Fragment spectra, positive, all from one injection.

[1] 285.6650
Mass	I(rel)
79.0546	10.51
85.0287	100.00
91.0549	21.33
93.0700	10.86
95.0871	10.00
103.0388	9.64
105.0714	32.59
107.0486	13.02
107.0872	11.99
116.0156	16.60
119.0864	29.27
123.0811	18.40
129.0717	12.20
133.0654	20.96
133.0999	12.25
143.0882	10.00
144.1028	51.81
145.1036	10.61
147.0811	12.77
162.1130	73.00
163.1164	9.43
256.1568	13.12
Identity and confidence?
Fragments with one fitting formula: 85.0287 C4H5O2+, 79.0546 C6H7+. Retention 4.7 min.

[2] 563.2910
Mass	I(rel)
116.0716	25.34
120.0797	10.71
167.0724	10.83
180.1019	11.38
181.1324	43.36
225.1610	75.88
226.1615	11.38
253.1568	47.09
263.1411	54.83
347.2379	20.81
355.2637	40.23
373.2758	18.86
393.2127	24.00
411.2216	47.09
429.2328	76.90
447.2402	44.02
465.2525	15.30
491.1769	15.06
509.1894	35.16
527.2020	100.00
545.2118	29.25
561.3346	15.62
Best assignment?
Fragments with one fitting formula: 116.0716 C5H10NO2+. Retention 4.7 min.

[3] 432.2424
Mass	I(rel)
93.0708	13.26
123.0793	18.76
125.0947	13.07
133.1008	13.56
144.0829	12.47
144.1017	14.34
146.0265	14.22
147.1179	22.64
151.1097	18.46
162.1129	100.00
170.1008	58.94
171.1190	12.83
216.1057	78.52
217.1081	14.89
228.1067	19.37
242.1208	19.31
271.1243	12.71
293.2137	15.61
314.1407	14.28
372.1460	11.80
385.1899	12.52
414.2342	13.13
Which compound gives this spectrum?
Best ion formula, uncertain: C21H38NO6S+. This scan alone may not settle the call. Estimated probability 0.63. Retention 4.7 min.
Assigned peaks: 93.0708 = C7H9+ | 133.1008 = C10H13+ | 144.1017 = C7H14NO2+ | 146.0265 = C5H8NO2S+ | 147.1179 = C11H15+ | 162.1129 = C7H16NO3+ | 170.1008 = C9H16NS+ | 216.1057 = C10H18NO2S+ | 228.1067 = C11H18NO2S+ | 242.1208 = C12H20NO2S+ | 271.1243 = C13H21NO3S+• | 293.2137 = C15H33O3S+ | 414.2342 = C21H36NO5S+ (H2O lost)

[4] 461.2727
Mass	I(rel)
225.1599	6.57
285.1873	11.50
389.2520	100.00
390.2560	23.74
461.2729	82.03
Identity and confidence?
Ion C21H42NaO9+, likely [M+Na]+ of C21H42O9; structure open. This scan alone may not settle the call. Estimated probability 0.73. Retention 4.7 min.
Chance of each structure for C21H42O9 [M+Na]+: CC(O)COC(C)COC(C)COC(C)COC(C)COC(C)COCCC(=O)O 0.17 | CC(O)COC(C)COC(C)COC(C)COC(C)COC(C)COC(C)C(=O)O (in silico) 0.08 | none of these 0.75

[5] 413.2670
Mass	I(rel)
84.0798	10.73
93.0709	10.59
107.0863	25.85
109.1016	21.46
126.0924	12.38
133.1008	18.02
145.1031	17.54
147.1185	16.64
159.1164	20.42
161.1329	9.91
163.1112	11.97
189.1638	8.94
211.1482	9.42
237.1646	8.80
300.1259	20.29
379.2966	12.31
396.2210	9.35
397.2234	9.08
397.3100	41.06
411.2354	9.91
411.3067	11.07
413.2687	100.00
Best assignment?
Fragments with one fitting formula: 161.1329 C12H17+, 159.1164 C12H15+, 133.1008 C10H13+, 126.0924 C7H12NO+, 109.1016 C8H13+, 107.0863 C8H11+, 93.0709 C7H9+. Retention 4.7 min.

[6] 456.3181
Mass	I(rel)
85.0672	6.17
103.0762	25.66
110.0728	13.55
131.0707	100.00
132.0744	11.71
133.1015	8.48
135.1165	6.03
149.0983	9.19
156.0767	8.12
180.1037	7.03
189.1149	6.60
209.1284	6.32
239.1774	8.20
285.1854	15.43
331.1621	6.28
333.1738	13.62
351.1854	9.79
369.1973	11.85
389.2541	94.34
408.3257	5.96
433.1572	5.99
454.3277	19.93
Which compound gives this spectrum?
Fragments with one fitting formula: 156.0767 C6H10N3O2+, 135.1165 C10H15+, 133.1015 C10H13+, 103.0762 C5H11O2+. Retention 4.7 min.

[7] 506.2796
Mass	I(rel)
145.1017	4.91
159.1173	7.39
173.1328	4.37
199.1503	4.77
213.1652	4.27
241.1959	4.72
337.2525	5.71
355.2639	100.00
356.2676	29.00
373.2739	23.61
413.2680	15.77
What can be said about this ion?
Best ion formula, uncertain: C24H44NO8S+. This ion alone may not settle the call. Retention 4.7 min.

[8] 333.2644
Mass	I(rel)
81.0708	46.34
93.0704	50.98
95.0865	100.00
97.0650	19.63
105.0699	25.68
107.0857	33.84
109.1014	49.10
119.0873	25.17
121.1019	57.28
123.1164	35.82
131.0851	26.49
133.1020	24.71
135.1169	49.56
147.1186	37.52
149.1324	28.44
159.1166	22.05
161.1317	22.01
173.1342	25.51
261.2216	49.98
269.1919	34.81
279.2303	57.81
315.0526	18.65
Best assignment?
[M+H]+ of C18H36O5; a weak lead is 9,10,11-trihydroxyoctadecanoic acid, CCCCCCCC(O)C(O)C(O)CCCCCCCC(=O)O or something close to it. Estimated probability 0.57. Retention 4.8 min.
Assigned peaks: 81.0708 = C6H9+ | 93.0704 = C7H9+ | 95.0865 = C7H11+ | 97.0650 = C6H9O+ | 105.0699 = C8H9+ | 107.0857 = C8H11+ | 109.1014 = C8H13+ | 121.1019 = C9H13+ | 123.1164 = C9H15+ | 131.0851 = C10H11+ | 133.1020 = C10H13+ | 135.1169 = C10H15+ | 149.1324 = C11H17+ | 159.1166 = C12H15+ | 261.2216 = C18H29O+ (H8O4 lost)

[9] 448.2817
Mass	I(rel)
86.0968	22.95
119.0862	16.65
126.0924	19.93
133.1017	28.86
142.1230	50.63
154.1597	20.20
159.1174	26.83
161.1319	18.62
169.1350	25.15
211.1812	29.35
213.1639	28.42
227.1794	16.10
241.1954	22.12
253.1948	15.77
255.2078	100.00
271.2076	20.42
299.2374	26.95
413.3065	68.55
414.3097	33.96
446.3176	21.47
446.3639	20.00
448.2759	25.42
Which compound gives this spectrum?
Fragments with one fitting formula: 169.1350 C9H17N2O+, 159.1174 C12H15+, 154.1597 C10H20N+, 133.1017 C10H13+, 126.0924 C7H12NO+, 119.0862 C9H11+, 86.0968 C5H12N+. Possible markers: 86.0968 (leucine or isoleucine immonium). Retention 4.8 min.

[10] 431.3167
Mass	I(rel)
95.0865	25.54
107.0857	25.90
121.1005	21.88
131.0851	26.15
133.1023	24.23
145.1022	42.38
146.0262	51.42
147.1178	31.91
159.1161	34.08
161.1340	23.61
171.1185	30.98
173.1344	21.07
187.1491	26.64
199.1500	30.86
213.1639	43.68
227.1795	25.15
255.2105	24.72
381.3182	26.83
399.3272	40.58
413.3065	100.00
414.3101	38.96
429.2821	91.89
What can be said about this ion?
Ion C27H43O4+, likely [M+H-2H2O]+ of C27H46O6; structure open. Estimated probability 0.83. Retention 4.8 min.
Assigned peaks: 95.0865 = C7H11+ | 107.0857 = C8H11+ | 121.1005 = C9H13+ | 131.0851 = C10H11+ | 133.1023 = C10H13+ | 145.1022 = C11H13+ | 147.1178 = C11H15+ | 187.1491 = C14H19+ | 213.1639 = C16H21+ | 227.1795 = C17H23+ | 255.2105 = C19H27+ | 413.3065 = C27H41O3+ (H2O lost)

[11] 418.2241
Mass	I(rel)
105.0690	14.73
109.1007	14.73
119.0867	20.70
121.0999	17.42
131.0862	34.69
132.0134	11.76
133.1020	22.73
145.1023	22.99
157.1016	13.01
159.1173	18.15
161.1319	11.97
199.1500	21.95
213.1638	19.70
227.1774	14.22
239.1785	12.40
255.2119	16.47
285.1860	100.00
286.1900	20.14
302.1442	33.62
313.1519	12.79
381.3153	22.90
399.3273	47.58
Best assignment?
Best ion formula, uncertain: C23H32NO6+. This scan alone may not settle the call. Estimated probability 0.79. Retention 4.9 min.
Assigned peaks: 109.1007 = C8H13+ | 119.0867 = C9H11+ | 131.0862 = C10H11+ | 133.1020 = C10H13+ | 145.1023 = C11H13+ | 157.1016 = C12H13+ | 159.1173 = C12H15+ | 161.1319 = C12H17+ | 213.1638 = C16H21+ | 255.2119 = C19H27+ | 285.1860 = C19H25O2+ | 313.1519 = C15H23NO6+•

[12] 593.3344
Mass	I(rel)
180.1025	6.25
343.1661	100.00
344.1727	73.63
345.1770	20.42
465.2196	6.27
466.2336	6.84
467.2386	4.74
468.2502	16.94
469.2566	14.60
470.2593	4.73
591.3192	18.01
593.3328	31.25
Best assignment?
Ion C33H45N4O6+, likely [M+H]+ of C33H44N4O6; structure open. Estimated probability 0.87. Retention 4.9 min.
Chance of each structure for C33H44N4O6 [M+H]+: CCC1=C(C)C(=O)NC1CC1=NC(=Cc2[nH]c(CC3NC(=O)C(CC)C3C)c(C)c2CCC(=O)O)C(CCC(=O)O)=C1C (in silico) 0.12 | CCC=C(C)C(Cc1[nH]c(C=C2N=C(CC3NC(=O)C(C)=C3CC)C(C)=C2CCC(=O)O)c(CCC(=O)O)c1C)NC=O 0.04 | none of these 0.84
Assigned peaks: 180.1025 = C10H14NO2+ | 343.1661 = C19H23N2O4+ | 344.1727 = C19H24N2O4+• | 465.2196 = C30H29N2O3+ | 466.2336 = C26H32N3O5+ | 468.2502 = C26H34N3O5+ | 469.2566 = C26H35N3O5+• | 593.3328 = C33H45N4O6+ precursor

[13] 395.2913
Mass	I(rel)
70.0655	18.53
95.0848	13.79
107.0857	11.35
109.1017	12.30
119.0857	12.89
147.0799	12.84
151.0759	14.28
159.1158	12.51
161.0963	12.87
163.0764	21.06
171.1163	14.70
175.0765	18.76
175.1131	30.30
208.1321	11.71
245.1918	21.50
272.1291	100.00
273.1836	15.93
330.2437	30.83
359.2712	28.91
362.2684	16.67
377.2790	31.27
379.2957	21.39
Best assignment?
Best ion formula, uncertain: C22H39N2O4+. This scan alone may not settle the call. Estimated probability 0.86. Retention 4.9 min.
Assigned peaks: 70.0655 = C4H8N+ | 95.0848 = C7H11+ | 107.0857 = C8H11+ | 109.1017 = C8H13+ | 119.0857 = C9H11+ | 147.0799 = C10H11O+ | 151.0759 = C9H11O2+ | 161.0963 = C11H13O+ | 163.0764 = C10H11O2+ | 171.1163 = C13H15+ | 175.0765 = C11H11O2+ | 175.1131 = C12H15O+ | 245.1918 = C17H25O+ | 330.2437 = C21H32NO2+ (CH7NO2 lost) | 359.2712 = C22H35N2O2+ (2 H2O lost) | 377.2790 = C22H37N2O3+ (H2O lost)

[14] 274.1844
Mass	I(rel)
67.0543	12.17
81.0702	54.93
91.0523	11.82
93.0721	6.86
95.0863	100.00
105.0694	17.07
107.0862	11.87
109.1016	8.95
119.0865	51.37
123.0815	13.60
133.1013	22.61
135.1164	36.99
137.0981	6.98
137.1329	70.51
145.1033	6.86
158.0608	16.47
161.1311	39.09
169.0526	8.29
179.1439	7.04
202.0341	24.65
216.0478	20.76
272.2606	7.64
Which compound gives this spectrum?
Best ion formula, uncertain: C14H28NO2S+. Estimated probability 0.71. Retention 4.9 min.
Assigned peaks: 67.0543 = C5H7+ | 81.0702 = C6H9+ | 95.0863 = C7H11+ | 105.0694 = C8H9+ | 107.0862 = C8H11+ | 109.1016 = C8H13+ | 119.0865 = C9H11+ | 123.0815 = C8H11O+ | 133.1013 = C10H13+ | 135.1164 = C10H15+ | 137.1329 = C10H17+ | 179.1439 = C12H19O+ (C2H9NOS lost)

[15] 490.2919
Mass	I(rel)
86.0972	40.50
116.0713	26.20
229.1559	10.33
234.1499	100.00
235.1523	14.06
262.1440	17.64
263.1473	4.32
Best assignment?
Fragments with one fitting formula: 116.0713 C5H10NO2+, 86.0972 C5H12N+. Possible markers: 86.0972 (leucine or isoleucine immonium). Tentative formulas, best first: C26H40N3O6+ (84% of fragment height). Retention 4.9 min.

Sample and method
Species: Mus musculus
Mass spectrometer: maXis
Preparation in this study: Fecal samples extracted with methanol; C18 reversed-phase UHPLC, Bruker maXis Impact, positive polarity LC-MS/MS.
Material: feces
Method: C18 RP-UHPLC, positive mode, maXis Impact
Extract: methanol
Title: SEED Mouse Fecal
